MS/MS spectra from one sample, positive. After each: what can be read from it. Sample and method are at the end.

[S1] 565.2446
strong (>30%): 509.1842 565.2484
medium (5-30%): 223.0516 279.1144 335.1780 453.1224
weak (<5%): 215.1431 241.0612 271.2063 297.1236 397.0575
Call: Ion formula probably C29H43O7P2+. Confidence 0.58. Elutes at 4.8 min.
Fragment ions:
  271.2063 C19H27O+
  453.1224 C21H27O7P2+
  509.1842 C25H35O7P2+ loss of C4H8
  565.2484 C29H43O7P2+ (precursor)

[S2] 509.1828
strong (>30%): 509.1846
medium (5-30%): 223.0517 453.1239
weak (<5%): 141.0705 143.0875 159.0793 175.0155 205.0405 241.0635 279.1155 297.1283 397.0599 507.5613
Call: Reads as metal adduct ion. Confidence 0.66. Elutes at 4.8 min.

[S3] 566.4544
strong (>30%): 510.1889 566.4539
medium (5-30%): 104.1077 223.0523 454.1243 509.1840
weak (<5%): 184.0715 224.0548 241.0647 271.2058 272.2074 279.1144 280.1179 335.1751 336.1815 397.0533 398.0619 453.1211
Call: Ion formula probably C30H65NO6P+. Elutes at 4.9 min.

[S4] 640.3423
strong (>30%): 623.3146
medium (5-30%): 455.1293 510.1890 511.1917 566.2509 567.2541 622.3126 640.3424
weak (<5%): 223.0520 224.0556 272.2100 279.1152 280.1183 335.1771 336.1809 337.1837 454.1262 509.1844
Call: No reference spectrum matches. No formula scored well. Elutes at 4.9 min.

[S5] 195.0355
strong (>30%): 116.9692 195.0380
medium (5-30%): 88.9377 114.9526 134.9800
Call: Reads as inorganic or metal-containing ion. Confidence 0.80. Elutes at 5.0 min.

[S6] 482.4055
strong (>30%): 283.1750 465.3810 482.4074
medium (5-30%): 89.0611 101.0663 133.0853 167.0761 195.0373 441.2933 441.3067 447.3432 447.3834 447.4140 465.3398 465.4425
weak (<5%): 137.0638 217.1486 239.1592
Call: Likely formula C25H52O7 ([M+NH4]+, ion C25H56NO7+). A better scan would help confirm this. Confidence 0.71. Elutes at 5.0 min.
Ranked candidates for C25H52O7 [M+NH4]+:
  CCCCCCCCCCCCCOCCOCCOCCOCCOCCOCCO 16%
  CCCCCCCCCCCC(C)OCCOCCOCCOCCOCCOCCO (in silico) 7%
  not listed 77%
Fragment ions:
  283.1750 C12H27O7+
  465.3810 C25H53O7+ loss of NH3
  482.4074 C25H56NO7+ (precursor)

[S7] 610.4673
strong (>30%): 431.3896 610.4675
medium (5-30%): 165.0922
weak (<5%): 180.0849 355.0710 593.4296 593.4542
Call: Tentatively Cc1c(C)c2c(c(C)c1OC1OC(CO)C(O)C(O)C1O)CCC(C)(CCCC(C)CCCC(C)CCCC(C)C)O2 or a related isomer (C35H60O7, [M+NH4]+). Likely class: Prenol lipids. Confidence 0.67. Elutes at 5.0 min.
Ranked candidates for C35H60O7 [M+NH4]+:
  Cc1c(C)c2c(c(C)c1OC1OC(CO)C(O)C(O)C1O)CCC(C)(CCCC(C)CCCC(C)CCCC(C)C)O2 67%
  Cc1c(C)c2c(c(C)c1OC1OC(C(O)CO)C(O)C1O)CCC(C)(CCCC(C)CCCC(C)CCCC(C)C)O2 5%
  not listed 28%
Fragment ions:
  165.0922 C10H13O2+
  431.3896 C29H51O2+
  610.4675 C35H64NO7+ (precursor)

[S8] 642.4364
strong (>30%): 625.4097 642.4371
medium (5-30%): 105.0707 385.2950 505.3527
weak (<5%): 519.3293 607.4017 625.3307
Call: Ion formula probably C38H60NO7+. Confidence 0.51. Elutes at 5.0 min.
Ranked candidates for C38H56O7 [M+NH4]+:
  CCCCCCCCCCCCCCCC(=O)OCC(O)C1OC(c2ccc(C)cc2)OC2COC(c3ccc(C)cc3)OC21 (in silico) 10%
  not listed 90%
Fragment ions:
  105.0707 C8H9+
  385.2950 C22H41O5+
  505.3527 C30H49O6+
  625.4097 C38H57O7+ loss of NH3
  642.4371 C38H60NO7+ (precursor)

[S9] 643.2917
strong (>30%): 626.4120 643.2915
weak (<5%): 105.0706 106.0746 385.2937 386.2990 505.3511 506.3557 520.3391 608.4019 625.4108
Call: Composition C33H50NaO7P2+; not identified further. Another ion of the same compound would help confirm this. Elutes at 5.0 min.

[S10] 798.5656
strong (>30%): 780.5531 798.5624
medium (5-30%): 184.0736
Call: Likely formula C44H80NO9P ([M+H]+, ion C44H81NO9P+). Likely class: Glycerophospholipids. Confidence 0.89. Elutes at 5.0 min.
Fragment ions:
  184.0736 C5H15NO4P+
  780.5531 C44H79NO8P+ loss of H2O
  798.5624 C44H81NO9P+ (precursor)

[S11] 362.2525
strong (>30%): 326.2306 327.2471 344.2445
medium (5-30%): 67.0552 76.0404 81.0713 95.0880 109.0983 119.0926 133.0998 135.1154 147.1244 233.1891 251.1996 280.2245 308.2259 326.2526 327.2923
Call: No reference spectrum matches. No formula scored well. Precursor loses H2O to 344.2445. Low-mass fragments fit 147.1244 C5H15N4O+, 81.0713 C6H9+, 76.0404 C2H6NO2+, 67.0552 C5H7+. Elutes at 5.1 min.

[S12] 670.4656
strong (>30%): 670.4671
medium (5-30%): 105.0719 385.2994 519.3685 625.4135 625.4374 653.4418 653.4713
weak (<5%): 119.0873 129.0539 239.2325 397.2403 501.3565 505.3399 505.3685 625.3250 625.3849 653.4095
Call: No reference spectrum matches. No formula scored well. Precursor loses NH3 to 653.4418, C2H7N to 625.4135. Elutes at 5.1 min.

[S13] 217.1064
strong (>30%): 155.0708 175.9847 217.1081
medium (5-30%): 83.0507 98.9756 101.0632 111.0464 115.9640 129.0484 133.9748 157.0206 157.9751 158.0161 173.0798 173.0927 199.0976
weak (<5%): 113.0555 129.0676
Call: Ion formula probably C10H17O5+. This spectrum alone may not be enough to confirm it. Elutes at 5.1 min.

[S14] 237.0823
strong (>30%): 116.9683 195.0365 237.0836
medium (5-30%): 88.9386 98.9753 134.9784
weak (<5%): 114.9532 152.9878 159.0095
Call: Reads as calcium adduct ion (CaC8H21O3S+). Confidence 0.93. Elutes at 5.1 min.

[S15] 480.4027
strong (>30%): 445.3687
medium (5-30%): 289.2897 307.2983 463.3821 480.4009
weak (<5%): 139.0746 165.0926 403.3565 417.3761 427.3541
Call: Likely formula C29H50O4 ([M+NH4]+, ion C29H54NO4+). Confidence 0.82. Elutes at 5.1 min.
Ranked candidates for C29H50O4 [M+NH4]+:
  Alpha-Tocospiro A, CC(=O)C1(O)C(C)=C(C)C(=O)C12CCC(C)(CCCC(C)CCCC(C)CCCC(C)C)O2 19%
  CC1=C(C)C(=O)C2(CCC(C)(O)CCCC(C)CCCC(C)CCCC(C)C)OC2(C)C1=O 12%
  CC(=O)C12OC(C)(CCCC(C)CCCC(C)CCCC(C)C)CCC1(O)C(=O)C(C)=C2C 7%
  not listed 62%
Fragment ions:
  289.2897 C21H37+
  307.2983 C21H39O+
  445.3687 C29H49O3+ loss of H2O + NH3
  463.3821 C29H51O4+ loss of NH3
  480.4009 C29H54NO4+ (precursor)

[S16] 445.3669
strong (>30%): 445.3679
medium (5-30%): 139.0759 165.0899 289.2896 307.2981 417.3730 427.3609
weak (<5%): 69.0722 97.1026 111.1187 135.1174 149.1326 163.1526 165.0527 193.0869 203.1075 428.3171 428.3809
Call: Composition C29H49O3+; not identified further. Confidence 0.98. Elutes at 5.2 min.
Ranked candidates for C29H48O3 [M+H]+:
  CC(=CCC1=C(C)C(=O)C2(C)OC2(C)C1=O)CCCC(C)CCCC(C)CCCC(C)C 7%
  Cc1c(C)c2c(c(C=O)c1O)CCC(C)(CCCC(C)CCCC(C)CCCC(C)C)O2 4%
  not listed 89%
Fragment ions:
  97.1026 C7H13+
  135.1174 C10H15+
  139.0759 C8H11O2+
  149.1326 C11H17+
  193.0869 C11H13O3+
  203.1075 C13H15O2+
  289.2896 C21H37+
  417.3730 C28H49O2+ loss of CO
  427.3609 C29H47O2+ loss of H2O
  445.3679 C29H49O3+ (precursor)

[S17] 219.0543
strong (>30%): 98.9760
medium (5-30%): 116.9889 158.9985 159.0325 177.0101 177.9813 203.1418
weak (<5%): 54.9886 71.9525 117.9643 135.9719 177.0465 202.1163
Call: Reads as metal adduct ion. Confidence 0.60. Elutes at 5.2 min.

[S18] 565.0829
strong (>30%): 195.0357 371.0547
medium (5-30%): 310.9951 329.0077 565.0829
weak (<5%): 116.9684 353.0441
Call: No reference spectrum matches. Formula candidates: C27H22N2O8PS+ (96% of fragment height). Elutes at 5.2 min.

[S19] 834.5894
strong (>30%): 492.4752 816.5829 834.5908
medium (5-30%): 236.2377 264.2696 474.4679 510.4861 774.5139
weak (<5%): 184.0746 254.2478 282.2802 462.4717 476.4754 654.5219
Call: Tentatively the lipid Hex2Cer 32:1;O2 (C44H83NO13, [M+H]+). Confidence 0.57. Elutes at 5.3 min.
Fragment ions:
  236.2377 C16H30N+
  264.2696 C18H34N+
  474.4679 C32H60NO+
  510.4861 C32H64NO3+
  774.5139 C41H74O13+•
  816.5829 C44H82NO12+ loss of H2O
  834.5908 C44H84NO13+ (precursor)

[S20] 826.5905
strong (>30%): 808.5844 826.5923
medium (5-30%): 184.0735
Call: Likely formula C46H84NO9P ([M+H]+, ion C46H85NO9P+). Likely class: Glycerophospholipids. A better scan would help confirm this. Confidence 0.78. Elutes at 5.4 min.
Fragment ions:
  184.0735 C5H15NO4P+
  808.5844 C46H83NO8P+ loss of H2O
  826.5923 C46H85NO9P+ (precursor)

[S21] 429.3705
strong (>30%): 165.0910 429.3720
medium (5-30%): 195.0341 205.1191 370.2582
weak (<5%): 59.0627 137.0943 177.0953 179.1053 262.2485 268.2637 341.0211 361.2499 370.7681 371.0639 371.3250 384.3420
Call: Ion formula probably C29H49O2+. A better scan would help confirm this. Confidence 0.81. Elutes at 5.4 min.
Fragment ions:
  165.0910 C10H13O2+
  429.3720 C29H49O2+ (precursor)

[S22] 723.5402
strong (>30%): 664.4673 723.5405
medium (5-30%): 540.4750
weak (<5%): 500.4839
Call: Tentatively the lipid SM 34:2;O2 (C39H77N2O6P, [M+Na]+). Confidence 0.56. Elutes at 5.4 min.
Fragment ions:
  664.4673 C36H68NNaO6P+ loss of C3H9N
  723.5405 C39H77N2NaO6P+ (precursor)

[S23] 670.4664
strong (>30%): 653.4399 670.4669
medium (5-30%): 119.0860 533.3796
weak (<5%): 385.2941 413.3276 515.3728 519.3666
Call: Likely formula C40H60O7 ([M+NH4]+, ion C40H64NO7+). Confidence 0.79. Elutes at 5.5 min.
Ranked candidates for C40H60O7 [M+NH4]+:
  CCCCCCCCCCCCCCCCCC(=O)OCC(O)C1OC(c2ccc(C)cc2)OC2COC(c3ccc(C)cc3)OC21 30%
  CCCCCCCCCCCCCCCCCC(=O)OCC(O)C1OC(c2ccc(C)c(C)c2)OC2COC(c3ccccc3)OC21 (in silico) 3%
  CCCCCCCCCCCCCCCC(=O)OCC(O)C1OC(c2ccc(CC)cc2)OC2COC(c3ccc(CC)cc3)OC21 (in silico) 3%
  not listed 64%
Fragment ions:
  119.0860 C9H11+
  653.4399 C40H61O7+ loss of NH3
  670.4669 C40H64NO7+ (precursor)

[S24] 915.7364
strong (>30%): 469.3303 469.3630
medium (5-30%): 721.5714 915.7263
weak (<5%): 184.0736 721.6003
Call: Ion formula probably C58H100NaO6+. Another ion of the same compound would help confirm this. Elutes at 5.6 min.

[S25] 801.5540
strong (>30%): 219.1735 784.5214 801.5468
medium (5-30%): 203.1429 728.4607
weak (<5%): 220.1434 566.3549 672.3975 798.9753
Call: Tentatively Irganox 3114, CC(C)(C)c1cc(Cn2c(=O)n(Cc3cc(C(C)(C)C)c(O)c(C(C)(C)C)c3)c(=O)n(Cc3cc(C(C)(C)C)c(O)c(C(C)(C)C)c3)c2=O)cc(C(C)(C)C)c1O (C48H69N3O6, [M+NH4]+). Likely class: Benzene and substituted derivatives. Confidence 0.66. Elutes at 5.7 min.
Ranked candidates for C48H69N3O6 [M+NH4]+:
  Irganox 3114, CC(C)(C)c1cc(Cn2c(=O)n(Cc3cc(C(C)(C)C)c(O)c(C(C)(C)C)c3)c(=O)n(Cc3cc(C(C)(C)C)c(O)c(C(C)(C)C)c3)c2=O)cc(C(C)(C)C)c1O 66%
  not listed 34%
Fragment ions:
  203.1429 C14H19O+
  728.4607 C44H62N3O6+ loss of C4H11N
  801.5468 C48H73N4O6+ (precursor)

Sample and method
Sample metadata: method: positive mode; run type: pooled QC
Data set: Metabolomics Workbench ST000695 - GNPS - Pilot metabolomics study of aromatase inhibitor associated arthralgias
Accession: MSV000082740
